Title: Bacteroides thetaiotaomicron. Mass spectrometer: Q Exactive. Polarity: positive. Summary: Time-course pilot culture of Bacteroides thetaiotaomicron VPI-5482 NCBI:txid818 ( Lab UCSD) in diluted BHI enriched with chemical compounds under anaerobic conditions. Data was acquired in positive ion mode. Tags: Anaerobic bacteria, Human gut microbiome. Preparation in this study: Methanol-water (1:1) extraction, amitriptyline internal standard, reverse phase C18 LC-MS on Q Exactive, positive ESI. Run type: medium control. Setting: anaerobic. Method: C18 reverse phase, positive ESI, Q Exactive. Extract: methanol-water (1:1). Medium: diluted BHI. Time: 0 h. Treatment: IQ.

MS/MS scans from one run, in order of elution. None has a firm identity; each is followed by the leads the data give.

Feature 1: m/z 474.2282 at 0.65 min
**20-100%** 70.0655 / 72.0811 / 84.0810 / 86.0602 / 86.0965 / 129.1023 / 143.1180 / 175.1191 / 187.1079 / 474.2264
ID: Low-mass fragments fit 143.1180 C7H15N2O+, 129.1023 C6H13N2O+, 86.0965 C5H12N+, 86.0602 C4H8NO+, 84.0810 C5H10N+, 72.0811 C4H10N+, 70.0655 C4H8N+.

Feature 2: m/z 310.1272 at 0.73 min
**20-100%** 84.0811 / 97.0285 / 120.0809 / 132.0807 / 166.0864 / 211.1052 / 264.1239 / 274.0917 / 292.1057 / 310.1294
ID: Low-mass fragments fit 132.0807 C9H10N+, 120.0809 C8H10N+, 97.0285 C5H5O2+, 84.0811 C5H10N+.

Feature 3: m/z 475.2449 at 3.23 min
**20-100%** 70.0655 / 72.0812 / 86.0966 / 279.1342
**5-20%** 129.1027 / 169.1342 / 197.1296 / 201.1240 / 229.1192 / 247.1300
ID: Low-mass fragments fit 169.1342 C9H17N2O+, 129.1027 C6H13N2O+, 86.0966 C5H12N+, 72.0812 C4H10N+, 70.0655 C4H8N+. Candidate ion formulas, none certain: C25H35N2O7+ 0.40.

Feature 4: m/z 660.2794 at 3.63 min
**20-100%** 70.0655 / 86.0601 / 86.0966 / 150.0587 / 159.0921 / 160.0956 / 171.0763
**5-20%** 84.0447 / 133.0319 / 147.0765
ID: Low-mass fragments fit 171.0763 C7H11N2O3+, 159.0921 C10H11N2+, 147.0765 C5H11N2O3+, 86.0966 C5H12N+, 86.0601 C4H8NO+, 84.0447 C4H6NO+, 70.0655 C4H8N+.

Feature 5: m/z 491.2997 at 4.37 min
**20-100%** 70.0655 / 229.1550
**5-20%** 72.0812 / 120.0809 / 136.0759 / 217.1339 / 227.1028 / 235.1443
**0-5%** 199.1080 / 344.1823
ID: Low-mass fragments fit 136.0759 C8H10NO+, 120.0809 C8H10N+, 72.0812 C4H10N+, 70.0655 C4H8N+.

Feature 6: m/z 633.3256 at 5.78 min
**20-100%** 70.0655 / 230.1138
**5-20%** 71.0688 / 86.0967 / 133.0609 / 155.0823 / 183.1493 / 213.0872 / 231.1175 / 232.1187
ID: Low-mass fragments fit 86.0967 C5H12N+, 70.0655 C4H8N+.
